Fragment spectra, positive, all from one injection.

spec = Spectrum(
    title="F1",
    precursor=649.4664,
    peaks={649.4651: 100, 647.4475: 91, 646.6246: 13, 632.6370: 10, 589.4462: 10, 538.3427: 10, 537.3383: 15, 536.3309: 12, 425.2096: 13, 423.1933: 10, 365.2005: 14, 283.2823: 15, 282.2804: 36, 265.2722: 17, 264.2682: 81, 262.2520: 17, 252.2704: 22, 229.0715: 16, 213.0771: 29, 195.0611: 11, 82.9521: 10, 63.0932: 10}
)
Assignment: Tentative composition C36H66NaO8+. Another ion of the same compound would help confirm this. RT = 11.1 min

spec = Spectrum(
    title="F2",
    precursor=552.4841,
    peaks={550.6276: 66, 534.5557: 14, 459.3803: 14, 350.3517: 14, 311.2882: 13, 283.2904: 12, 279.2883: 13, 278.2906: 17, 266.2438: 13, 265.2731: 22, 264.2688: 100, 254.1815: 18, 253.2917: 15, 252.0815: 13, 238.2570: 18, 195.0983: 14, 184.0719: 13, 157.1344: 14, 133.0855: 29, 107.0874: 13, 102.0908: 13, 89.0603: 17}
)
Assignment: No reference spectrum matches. No confident formula. By mass alone: 157.1344 C8H17N2O+, 89.0603 C4H9O2+. RT = 10.1 min

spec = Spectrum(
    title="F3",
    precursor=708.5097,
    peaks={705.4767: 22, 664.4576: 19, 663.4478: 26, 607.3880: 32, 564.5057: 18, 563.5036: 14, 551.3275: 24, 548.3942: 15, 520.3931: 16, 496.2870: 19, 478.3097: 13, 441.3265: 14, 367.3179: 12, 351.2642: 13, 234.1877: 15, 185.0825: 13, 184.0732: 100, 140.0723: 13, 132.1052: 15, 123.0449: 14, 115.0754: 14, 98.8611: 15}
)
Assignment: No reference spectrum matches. No confident formula. Precursor loses C2H7N to 663.4478. By mass alone: 123.0449 C7H7O2+. RT = 9.6 min

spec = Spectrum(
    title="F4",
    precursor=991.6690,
    peaks={991.6737: (32, "precursor"), 898.3911: 13, 684.2479: 13, 648.6321: 13, 599.4314: 15, 595.3356: 12, 553.2318: (12, "C19H43N2O12P2+"), 520.3701: 14, 520.3248: 14, 519.3236: 13, 518.4085: 15, 518.3244: 31, 497.3406: 33, 496.3385: 100, 487.7284: 12, 478.1703: 14, 438.2331: 12, 365.0966: 12, 184.0724: (47, "C5H15NO4P+"), 164.9234: 13, 130.9971: (21, "C4H3O5+"), 104.1061: (27, "C5H14NO+")}
)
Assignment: A weak lead: LPC 16:0, C24H50NO7P, [2M+H]+. Another ion of the same compound would help confirm this. Estimated probability 0.67. RT = 6.8 min

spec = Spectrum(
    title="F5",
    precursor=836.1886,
    peaks={716.9202: 10, 624.4552: 10, 609.1043: 10, 517.2374: 9, 516.1484: 9, 515.1779: 10, 515.1464: 9, 484.1138: 11, 403.0377: 16, 305.1083: 13, 305.0515: 9, 225.1149: 11, 225.0895: 19, 218.1223: 12, 207.0774: 16, 162.8140: 12, 161.0595: 12, 148.1154: 9, 120.9678: (10, "C2H2O4P+"), 114.0472: 13, 112.0504: (100, "C4H6N3O+"), 82.0384: 12}
)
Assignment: Ion C29H40N7O18P2+, likely [M+H]+ of C29H39N7O18P2; structure open. Estimated probability 0.75. RT = 2.8 min.
Ranked candidates for C29H39N7O18P2 [M+H]+: Cc1cn(C2CC(OP(=O)(O)OCC3OC(n4cc(C)c(=O)[nH]c4=O)CC3OP(=O)(O)OCC3OC(n4ccc(N)nc4=O)CC3O)C(CO)O2)c(=O)[nH]c1=O 38%; Cc1cn(C2CC(O)C(COP(=O)(O)OC3CC(n4ccc(N)nc4=O)OC3COP(=O)(O)OC3CC(n4cc(C)c(=O)[nH]c4=O)OC3CO)O2)c(=O)[nH]c1=O 21%; something else 41%

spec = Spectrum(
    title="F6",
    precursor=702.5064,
    peaks={702.4963: 12, 643.5303: 10, 619.5073: (5, "C35H72O6P+"), 605.5493: 13, 603.5366: 9, 564.6567: 5, 564.5045: 13, 563.4963: 14, 561.4866: (12, "C36H65O4+"), 399.2387: 5, 351.7226: 7, 313.2752: (5, "C19H37O3+"), 267.1238: (5, "C14H19O5+"), 261.1685: (5, "C13H25O5+"), 258.1714: (5, "C13H24NO4+"), 185.0789: 15, 184.0730: (100, "C5H15NO4P+"), 166.0640: 6, 160.1364: 5, 140.0723: 7, 87.0463: 7, 49.9209: 5}
)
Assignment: Tentative composition C38H73NO8P+. Class: Glycerophospholipids. Estimated probability 0.81. RT = 10.6 min

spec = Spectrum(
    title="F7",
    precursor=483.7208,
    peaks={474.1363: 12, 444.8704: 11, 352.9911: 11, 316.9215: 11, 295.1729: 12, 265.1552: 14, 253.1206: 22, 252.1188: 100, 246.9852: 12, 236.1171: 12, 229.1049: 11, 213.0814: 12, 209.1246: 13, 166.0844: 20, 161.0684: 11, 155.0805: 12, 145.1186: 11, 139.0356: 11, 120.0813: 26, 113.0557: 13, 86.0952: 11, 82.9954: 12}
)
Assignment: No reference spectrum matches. No confident formula. By mass alone: 120.0813 C8H10N+, 86.0952 C5H12N+. RT = 3.4 min

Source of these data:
Organism listed for the study: Homo sapiens
Instrument: maXis
Preparation in this study: Isolates cultured in artificial sputum medium in multiwell plates, extracted and analysed by LC-MS/MS on a maXis qTOF.
Sample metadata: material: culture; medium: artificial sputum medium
Dataset: CF Strains ASM Media
Tags: Cystic Fibrosis, isolates, pathogen
Repository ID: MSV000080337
